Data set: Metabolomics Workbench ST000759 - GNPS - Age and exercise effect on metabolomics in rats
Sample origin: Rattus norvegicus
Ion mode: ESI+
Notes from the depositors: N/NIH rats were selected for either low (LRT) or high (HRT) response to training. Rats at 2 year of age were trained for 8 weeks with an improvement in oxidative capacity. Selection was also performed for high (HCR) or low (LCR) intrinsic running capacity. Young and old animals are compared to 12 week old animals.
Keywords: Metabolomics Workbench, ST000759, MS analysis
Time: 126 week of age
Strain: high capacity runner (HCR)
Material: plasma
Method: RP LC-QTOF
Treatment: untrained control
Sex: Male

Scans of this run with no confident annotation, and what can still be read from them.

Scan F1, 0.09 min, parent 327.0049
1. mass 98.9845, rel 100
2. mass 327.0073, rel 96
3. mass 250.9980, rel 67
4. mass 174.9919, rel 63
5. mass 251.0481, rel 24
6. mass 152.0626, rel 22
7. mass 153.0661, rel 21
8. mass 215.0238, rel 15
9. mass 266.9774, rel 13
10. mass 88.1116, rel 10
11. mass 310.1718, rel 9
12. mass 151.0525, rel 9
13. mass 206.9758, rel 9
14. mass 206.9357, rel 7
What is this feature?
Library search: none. No formula scored well. Small ions: 88.1116 C5H14N+.

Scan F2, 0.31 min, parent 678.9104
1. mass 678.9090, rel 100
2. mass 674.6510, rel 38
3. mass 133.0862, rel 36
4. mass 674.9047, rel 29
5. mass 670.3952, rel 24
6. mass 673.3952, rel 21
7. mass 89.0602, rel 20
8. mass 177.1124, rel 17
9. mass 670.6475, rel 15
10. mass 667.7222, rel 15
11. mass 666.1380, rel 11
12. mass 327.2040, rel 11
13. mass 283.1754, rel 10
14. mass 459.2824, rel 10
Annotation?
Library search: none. No formula scored well. Small ions: 89.0602 C4H9O2+. Often a marker: 89.0602 (polyethylene glycol unit); isomers are possible.

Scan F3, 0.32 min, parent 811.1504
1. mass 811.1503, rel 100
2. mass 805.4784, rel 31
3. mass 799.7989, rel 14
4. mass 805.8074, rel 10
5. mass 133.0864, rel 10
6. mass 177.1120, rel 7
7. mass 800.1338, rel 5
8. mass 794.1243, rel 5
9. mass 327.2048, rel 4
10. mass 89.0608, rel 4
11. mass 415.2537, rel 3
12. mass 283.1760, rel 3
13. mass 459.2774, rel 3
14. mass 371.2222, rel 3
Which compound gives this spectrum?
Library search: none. No formula scored well. Small ions: 133.0864 C6H13O3+, 89.0608 C4H9O2+. Often a marker: 133.0864 (polyethylene glycol unit); isomers are possible.

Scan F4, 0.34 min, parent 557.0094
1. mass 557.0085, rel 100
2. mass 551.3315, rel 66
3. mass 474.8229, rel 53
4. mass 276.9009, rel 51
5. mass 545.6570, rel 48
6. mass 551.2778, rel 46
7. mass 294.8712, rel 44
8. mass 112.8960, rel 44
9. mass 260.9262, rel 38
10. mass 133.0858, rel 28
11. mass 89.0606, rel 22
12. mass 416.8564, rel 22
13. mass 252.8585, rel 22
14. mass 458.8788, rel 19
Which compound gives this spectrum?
Reads as inorganic or metal-containing ion. Confidence 0.65.

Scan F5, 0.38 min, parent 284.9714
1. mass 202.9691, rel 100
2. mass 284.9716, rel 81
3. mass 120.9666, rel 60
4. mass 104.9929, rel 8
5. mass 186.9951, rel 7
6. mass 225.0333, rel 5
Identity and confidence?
Reads as inorganic or metal-containing ion. Confidence 0.80.

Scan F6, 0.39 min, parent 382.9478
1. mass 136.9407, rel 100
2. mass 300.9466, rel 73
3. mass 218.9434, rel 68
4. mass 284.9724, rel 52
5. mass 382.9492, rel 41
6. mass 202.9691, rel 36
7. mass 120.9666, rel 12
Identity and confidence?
Reads as inorganic or metal-containing ion. Confidence 0.80.

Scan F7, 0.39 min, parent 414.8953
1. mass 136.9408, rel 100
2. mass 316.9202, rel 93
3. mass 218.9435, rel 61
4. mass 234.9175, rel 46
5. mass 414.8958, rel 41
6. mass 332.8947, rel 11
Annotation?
Reads as inorganic or metal-containing ion. Confidence 0.80.

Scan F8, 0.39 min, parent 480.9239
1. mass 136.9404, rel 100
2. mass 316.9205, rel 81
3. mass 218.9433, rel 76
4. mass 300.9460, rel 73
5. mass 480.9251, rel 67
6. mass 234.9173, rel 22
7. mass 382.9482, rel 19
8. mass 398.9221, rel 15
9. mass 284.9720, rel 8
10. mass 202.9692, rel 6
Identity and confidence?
Reads as inorganic or metal-containing ion. Confidence 0.80.

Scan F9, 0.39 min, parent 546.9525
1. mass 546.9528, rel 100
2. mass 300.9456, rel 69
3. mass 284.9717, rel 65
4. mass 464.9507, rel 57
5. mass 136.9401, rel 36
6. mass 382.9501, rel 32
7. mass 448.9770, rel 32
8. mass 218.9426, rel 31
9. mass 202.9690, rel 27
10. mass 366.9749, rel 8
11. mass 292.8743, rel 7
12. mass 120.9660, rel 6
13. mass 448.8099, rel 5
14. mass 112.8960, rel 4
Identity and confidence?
Reads as inorganic or metal-containing ion. Confidence 0.80.

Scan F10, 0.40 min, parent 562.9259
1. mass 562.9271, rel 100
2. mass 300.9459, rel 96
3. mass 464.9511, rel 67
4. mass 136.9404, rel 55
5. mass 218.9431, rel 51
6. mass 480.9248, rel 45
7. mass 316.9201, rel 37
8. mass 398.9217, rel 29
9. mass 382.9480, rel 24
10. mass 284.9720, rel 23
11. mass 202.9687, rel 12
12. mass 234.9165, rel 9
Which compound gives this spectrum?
Reads as inorganic or metal-containing ion. Confidence 0.80.

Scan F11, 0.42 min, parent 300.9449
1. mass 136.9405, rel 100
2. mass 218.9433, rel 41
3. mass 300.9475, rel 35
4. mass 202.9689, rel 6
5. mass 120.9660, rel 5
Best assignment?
Reads as inorganic or metal-containing ion. Confidence 0.80.

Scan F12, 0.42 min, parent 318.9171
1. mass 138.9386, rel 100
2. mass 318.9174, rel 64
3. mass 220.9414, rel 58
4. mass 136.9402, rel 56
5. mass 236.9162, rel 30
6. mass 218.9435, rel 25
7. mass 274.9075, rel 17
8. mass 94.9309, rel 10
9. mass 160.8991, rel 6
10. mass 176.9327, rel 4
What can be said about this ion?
Reads as inorganic or metal-containing ion. Confidence 0.80.

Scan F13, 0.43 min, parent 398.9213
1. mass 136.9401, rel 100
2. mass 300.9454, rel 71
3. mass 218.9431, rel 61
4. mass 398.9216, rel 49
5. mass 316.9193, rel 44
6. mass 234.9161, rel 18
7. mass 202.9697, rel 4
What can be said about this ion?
Reads as inorganic or metal-containing ion. Confidence 0.80.

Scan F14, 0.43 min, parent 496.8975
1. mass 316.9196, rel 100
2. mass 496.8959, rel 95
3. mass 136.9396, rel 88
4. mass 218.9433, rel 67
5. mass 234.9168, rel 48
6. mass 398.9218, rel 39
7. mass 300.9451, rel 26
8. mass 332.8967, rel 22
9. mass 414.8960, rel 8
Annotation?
Reads as inorganic or metal-containing ion. Confidence 0.80.

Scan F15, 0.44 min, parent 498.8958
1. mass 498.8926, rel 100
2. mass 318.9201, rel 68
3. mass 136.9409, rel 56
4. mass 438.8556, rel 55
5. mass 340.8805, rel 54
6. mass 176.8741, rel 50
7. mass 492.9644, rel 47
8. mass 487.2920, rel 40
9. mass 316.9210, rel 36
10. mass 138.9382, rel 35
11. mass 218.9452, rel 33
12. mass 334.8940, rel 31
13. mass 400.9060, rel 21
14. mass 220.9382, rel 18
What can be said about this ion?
Reads as inorganic or metal-containing ion. Confidence 0.80.
